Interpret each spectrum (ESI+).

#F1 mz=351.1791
60.081, int 146
69.034, int 39
85.028, int 999 = C4H5O2+
86.032, int 216
127.039, int 52 = C6H7O3+
161.132, int 772 = C12H17+
162.136, int 354
291.159, int 61 = C17H23O4+ (loss of C2H4O2)
292.162, int 303
351.181, int 62 = C19H27O6+ precursor
Annotation?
Tentative composition C19H27O6+. RT = 777 s

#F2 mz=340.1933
60.081, int 55 = C3H10N+
70.046, int 53
85.028, int 269 = C4H5O2+
87.107, int 60
184.003, int 65
219.174, int 999 = C15H23O+
281.175, int 74
Identity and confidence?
Tentative composition C18H30NO3S+. RT = 778 s

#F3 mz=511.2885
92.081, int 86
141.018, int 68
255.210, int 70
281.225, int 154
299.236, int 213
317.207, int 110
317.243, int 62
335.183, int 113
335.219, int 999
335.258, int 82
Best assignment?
Tentative composition C27H43O9+. RT = 777 s

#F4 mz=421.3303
95.085, int 174 = C7H11+
129.091, int 273 = C7H13O2+
155.010, int 216
199.021, int 172
245.091, int 235
245.151, int 773
321.169, int 172
349.287, int 169 = C26H37+ (loss of H8O4)
367.299, int 337 = C26H39O+ (loss of 3 H2O)
385.309, int 999 = C26H41O2+ (loss of 2 H2O)
Which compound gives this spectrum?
Tentatively Obeticholic acid, CCC1C(O)C2C3CCC(C(C)CCC(=O)O)C3(C)CCC2C2(C)CCC(O)CC12 or a related isomer (C26H44O4, [M+H]+). Class: Steroids and steroid derivatives. RT = 780 s.
Ranked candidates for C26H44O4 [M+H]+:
  Obeticholic acid, CCC1C(O)C2C3CCC(C(C)CCC(=O)O)C3(C)CCC2C2(C)CCC(O)CC12 (0.35)
  CCC1C(O)C2C3CCC(C(C)CCC(=O)O)C3C(C)CC2C2(C)CCC(O)CC12 (0.09)
  CC(CCCC(C)(C)O)C1CCC2C(=CC=C3CC(O)C(O)C(O)C3)CCCC21C (0.08)
  CCC1(O)CC2CC(O)CCC2(C)C2CCC3(C)C(C(C)CCC(=O)O)CCC3C21 (0.06)
  COC(=O)CCC(C)C1CCC2C3C(O)C(C)C4CC(O)CCC4(C)C3CCC12C (0.04)
  other (0.38)

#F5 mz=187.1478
81.070, int 54 = C6H9+
83.085, int 41 = C6H11+
88.021, int 318
105.070, int 62 = C8H9+ (loss of C6H10)
117.069, int 44 = C9H9+ (loss of C5H10)
131.085, int 278 = C10H11+ (loss of C4H8)
145.101, int 313 = C11H13+ (loss of C3H6)
159.080, int 66
159.117, int 154 = C12H15+ (loss of C2H4)
187.148, int 999 = C14H19+ precursor
Annotation?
The ion is C14H19+. RT = 778 s

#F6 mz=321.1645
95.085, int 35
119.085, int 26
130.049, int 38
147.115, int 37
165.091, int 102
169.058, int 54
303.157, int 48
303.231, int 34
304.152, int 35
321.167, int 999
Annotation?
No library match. No confident formula. Low-mass fragments fit 130.049 C5H8NO3+, 95.085 C7H11+. RT = 779 s

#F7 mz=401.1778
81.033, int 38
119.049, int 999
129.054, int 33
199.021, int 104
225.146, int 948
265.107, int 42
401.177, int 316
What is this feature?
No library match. Ranked ion formulas (unconfirmed): C17H30NaO9+, score 0.63. The first would be C17H30O9 as [M+Na]+. If C17H30NaO9+: fragments: 265.107 C14H17O5+, 225.146 C11H22NaO3+, 199.021 C6H8NaO6+, 119.049 C8H7O+. Losses from the precursor: C6H8O6 to 225.146. RT = 782 s

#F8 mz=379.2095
197.081, int 999 = C10H13O4+
203.103, int 76
361.234, int 52
Best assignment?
Tentative composition C21H31O6+. May be an in-source fragment. RT = 780 s

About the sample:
Sample origin: Homo sapiens
Preparation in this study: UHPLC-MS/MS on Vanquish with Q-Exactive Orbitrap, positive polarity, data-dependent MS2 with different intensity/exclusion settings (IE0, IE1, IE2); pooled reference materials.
Sample metadata: treatment: smokers; method: LC-MS/MS positive, data-dependent MS2 setting IE2; material: urine
Data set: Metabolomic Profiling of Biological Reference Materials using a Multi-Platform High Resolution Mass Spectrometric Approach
Keywords: Metabolomics, Biofluid
